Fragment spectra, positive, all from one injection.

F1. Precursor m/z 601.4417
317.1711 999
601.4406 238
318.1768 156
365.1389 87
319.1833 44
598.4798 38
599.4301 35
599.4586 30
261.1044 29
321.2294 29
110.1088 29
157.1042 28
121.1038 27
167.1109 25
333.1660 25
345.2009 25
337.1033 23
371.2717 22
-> Ion formula probably C37H61O6+. A better scan would help confirm this. Much of the strong signal is not assigned to this ion. tR 10.8 min.

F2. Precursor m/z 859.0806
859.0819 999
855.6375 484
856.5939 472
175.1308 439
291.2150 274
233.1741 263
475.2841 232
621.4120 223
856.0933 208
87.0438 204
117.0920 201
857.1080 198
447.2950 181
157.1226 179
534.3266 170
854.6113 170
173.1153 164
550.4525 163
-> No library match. Formula: undetermined. By mass alone: 157.1226 C9H17O2+, 87.0438 C4H7O2+. tR 10.7 min.

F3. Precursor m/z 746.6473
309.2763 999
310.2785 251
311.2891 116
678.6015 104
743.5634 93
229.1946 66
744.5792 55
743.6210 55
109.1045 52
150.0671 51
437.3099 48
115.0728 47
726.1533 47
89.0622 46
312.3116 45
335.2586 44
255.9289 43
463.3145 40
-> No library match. Formula candidates: C43H88NO8+ (50% of fragment height). tR 10.5 min.

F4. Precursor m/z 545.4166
261.1465 999
545.4146 267 C32H58NaO5+ (precursor)
337.0984 72
262.1492 57
542.4503 57
91.0519 52
241.1721 48
232.1370 44
258.1664 43
149.1323 42 C11H17+
287.1533 40
191.0302 39
263.1235 39
217.1657 39
235.1264 39
247.2415 38
423.3038 37
145.1068 35
-> Ion formula probably C32H58NaO5+. A better scan would help confirm this. tR 10.5 min.

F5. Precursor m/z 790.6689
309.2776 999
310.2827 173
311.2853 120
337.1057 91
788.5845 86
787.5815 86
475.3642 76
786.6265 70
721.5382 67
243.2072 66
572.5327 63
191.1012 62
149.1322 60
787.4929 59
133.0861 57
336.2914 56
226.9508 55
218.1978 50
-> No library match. Formula: undetermined. By mass alone: 149.1322 C11H17+, 133.0861 C6H13O3+. tR 10.4 min.

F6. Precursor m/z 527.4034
243.1342 999 C14H20NaO2+
527.4036 676 C32H56NaO4+ (precursor)
244.1389 171
525.4103 122
135.0795 46 C9H11O+
159.1193 45
145.0984 43
161.1283 39
484.3340 38
111.1185 36
121.0993 32
133.1009 32
185.1414 31
259.1783 30
325.2020 29
136.0821 28
219.2082 28
163.1400 27
-> Ion formula probably C32H56NaO4+. tR 10.8 min.

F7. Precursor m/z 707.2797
365.1340 999 C20H22NaO5+
366.1411 219
311.2885 156
704.4982 112
310.2790 95
705.5320 95
703.5092 79
227.1974 77
312.2918 46
135.1163 45 C10H15+
161.1327 45 C12H17+
621.4316 44
233.1796 43
337.1262 42
421.3023 42
183.2147 41
123.1185 40
239.1542 38
-> Ion formula probably C40H44NaO10+. tR 10.6 min.

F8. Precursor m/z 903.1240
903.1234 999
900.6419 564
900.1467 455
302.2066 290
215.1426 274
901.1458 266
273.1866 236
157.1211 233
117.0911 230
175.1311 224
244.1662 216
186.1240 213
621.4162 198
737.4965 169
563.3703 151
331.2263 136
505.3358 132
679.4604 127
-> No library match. Formula: undetermined. By mass alone: 117.0911 C6H13O2+. tR 10.8 min.

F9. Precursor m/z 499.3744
499.3741 999 C30H52NaO4+ (precursor)
215.1026 719 C12H16NaO2+
133.1004 165 C10H13+
216.1059 83
497.4028 80
233.1151 75 C12H18NaO3+
497.3259 74
226.9447 69
121.0642 62 C8H9O+
135.1157 60 C10H15+
282.9366 57
90.9621 55
105.0716 54
158.9647 54
79.0654 53
109.0602 51
204.0277 50
106.0695 49
-> Ion formula probably C30H52NaO4+. tR 10.8 min.
Ranked candidates for C30H52O4 [M+Na]+: Protopanaxatriol, CC(C)=CCCC(C)(O)C1CCC2(C)C1C(O)CC1C3(C)CCC(O)C(C)(C)C3C(O)CC12C: 0.30; something else: 0.70

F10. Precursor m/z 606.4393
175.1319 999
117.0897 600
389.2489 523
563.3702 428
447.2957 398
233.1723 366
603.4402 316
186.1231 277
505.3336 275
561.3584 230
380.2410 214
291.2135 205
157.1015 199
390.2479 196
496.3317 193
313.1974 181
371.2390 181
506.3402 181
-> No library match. Formula: undetermined. By mass alone: 157.1015 C12H13+. tR 10.8 min.

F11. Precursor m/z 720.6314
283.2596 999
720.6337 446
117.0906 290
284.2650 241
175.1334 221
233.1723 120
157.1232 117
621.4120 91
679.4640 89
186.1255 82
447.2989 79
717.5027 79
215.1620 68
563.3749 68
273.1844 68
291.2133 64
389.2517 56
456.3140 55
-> Ion formula probably C41H86NO8+. A better scan would help confirm this. Much of the strong signal is not assigned to this ion. tR 10.7 min.

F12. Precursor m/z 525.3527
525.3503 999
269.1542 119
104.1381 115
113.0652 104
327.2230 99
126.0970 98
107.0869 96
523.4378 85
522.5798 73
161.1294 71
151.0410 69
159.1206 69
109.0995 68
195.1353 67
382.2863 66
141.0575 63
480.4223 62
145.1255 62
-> Ion formula probably C31H50NaO5+. A better scan would help confirm this. tR 10.7 min.

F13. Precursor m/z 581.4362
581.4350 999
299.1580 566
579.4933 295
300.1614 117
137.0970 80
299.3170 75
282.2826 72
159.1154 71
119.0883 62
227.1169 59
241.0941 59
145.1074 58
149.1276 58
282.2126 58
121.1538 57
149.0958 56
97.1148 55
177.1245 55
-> Ion formula probably C32H62NaO7+. Another ion of the same compound would help confirm this. tR 10.8 min.

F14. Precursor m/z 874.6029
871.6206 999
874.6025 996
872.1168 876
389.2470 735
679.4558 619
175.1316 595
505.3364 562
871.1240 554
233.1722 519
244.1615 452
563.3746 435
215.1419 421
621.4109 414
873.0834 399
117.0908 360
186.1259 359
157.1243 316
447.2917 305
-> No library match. Formula: undetermined. By mass alone: 117.0908 C6H13O2+. tR 10.4 min.

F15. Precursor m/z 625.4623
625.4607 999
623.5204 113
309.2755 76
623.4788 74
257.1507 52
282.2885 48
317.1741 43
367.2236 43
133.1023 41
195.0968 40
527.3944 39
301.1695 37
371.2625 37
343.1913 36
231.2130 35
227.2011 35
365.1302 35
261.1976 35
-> Ion formula probably C34H66NaO8+. A better scan would help confirm this. tR 10.7 min.

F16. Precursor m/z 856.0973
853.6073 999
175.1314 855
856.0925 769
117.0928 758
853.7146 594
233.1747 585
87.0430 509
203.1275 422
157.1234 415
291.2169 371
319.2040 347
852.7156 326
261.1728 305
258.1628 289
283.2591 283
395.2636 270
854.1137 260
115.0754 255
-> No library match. Formula: undetermined. By mass alone: 115.0754 C6H11O2+, 87.0430 C4H7O2+. tR 10.6 min.

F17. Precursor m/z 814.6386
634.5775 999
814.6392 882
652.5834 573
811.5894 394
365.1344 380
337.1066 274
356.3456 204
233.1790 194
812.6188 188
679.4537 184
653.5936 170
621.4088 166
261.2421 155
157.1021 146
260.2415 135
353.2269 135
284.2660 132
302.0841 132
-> Ion formula probably C46H88NO10+. tR 10.6 min.

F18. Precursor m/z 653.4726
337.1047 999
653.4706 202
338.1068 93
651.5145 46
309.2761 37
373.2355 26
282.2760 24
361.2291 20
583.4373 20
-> Ion formula probably C39H66NaO6+. Another ion of the same compound would help confirm this. tR 10.7 min.

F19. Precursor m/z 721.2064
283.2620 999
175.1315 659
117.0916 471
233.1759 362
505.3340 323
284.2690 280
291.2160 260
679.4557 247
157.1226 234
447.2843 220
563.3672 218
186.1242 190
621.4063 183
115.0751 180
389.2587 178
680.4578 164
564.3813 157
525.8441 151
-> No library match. Formula: undetermined. By mass alone: 157.1226 C9H17O2+, 115.0751 C6H11O2+. tR 10.4 min.

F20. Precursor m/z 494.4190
133.1009 999 C10H13+
105.0710 310
99.0442 264 C5H7O2+
175.1100 236
193.1227 215 C12H17O2+
157.0987 165
147.1162 162 C11H15+
142.0781 97
119.0869 89
93.0712 86
134.1034 83
297.2831 69
107.0855 65 C8H11+
148.1184 46
145.1040 43
119.0463 43
102.0604 34
121.0663 33
-> Ion formula probably C30H56NO4+. A better scan would help confirm this. tR 10.7 min.
Ranked candidates for C30H52O4 [M+NH4]+: MOGROL, CC(CCC(O)C(C)(C)O)C1CCC2(C)C3CC=C4C(CCC(O)C4(C)C)C3(C)C(O)CC12C: 0.12; something else: 0.88

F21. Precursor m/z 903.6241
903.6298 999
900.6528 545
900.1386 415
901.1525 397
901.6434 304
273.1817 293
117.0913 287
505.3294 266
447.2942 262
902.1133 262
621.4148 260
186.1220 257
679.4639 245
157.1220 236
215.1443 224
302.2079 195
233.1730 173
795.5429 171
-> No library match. Formula: undetermined. By mass alone: 157.1220 C9H17O2+, 117.0913 C6H13O2+. tR 10.8 min.

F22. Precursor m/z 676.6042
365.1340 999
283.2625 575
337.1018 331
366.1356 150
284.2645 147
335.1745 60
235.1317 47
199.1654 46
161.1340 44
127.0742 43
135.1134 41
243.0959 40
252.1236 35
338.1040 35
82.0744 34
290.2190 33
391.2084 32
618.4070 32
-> Ion formula probably C39H82NO7+. tR 10.6 min.

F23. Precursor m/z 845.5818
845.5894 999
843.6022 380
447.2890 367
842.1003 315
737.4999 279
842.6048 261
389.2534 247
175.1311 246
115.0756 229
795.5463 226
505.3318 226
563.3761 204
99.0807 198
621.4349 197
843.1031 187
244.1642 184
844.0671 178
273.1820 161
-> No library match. Formula: undetermined. By mass alone: 115.0756 C6H11O2+, 99.0807 C6H11O+. tR 10.4 min.

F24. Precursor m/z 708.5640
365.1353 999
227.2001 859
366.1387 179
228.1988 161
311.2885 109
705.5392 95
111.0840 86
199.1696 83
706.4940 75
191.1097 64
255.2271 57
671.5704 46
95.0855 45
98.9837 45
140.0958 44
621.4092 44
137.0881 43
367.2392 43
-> Ion formula probably C38H78NO10+. A better scan would help confirm this. tR 10.6 min.

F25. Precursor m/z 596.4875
195.1010 999 C11H15O3+
167.1063 296 C10H15O2+
151.1119 284 C10H15O+
153.0895 241
183.1001 221 C10H15O3+
315.1526 202
277.1810 197 C20H23N+•
123.0802 181 C8H11O+
213.1196 177
259.1675 157 C17H23O2+
184.1030 155
139.0815 154
200.1726 145
295.1950 138
231.1708 129
149.0932 126
317.1709 117
253.2688 110
-> Ion formula probably C35H66NO6+. tR 10.8 min.

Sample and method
Source: Homo sapiens
Mass spectrometer: maXis
Study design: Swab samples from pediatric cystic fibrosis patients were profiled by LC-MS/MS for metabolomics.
Clinical group: pediatric cystic fibrosis
Method: maXis LC-MS/MS
Data set: Pediatric CF samples
MassIVE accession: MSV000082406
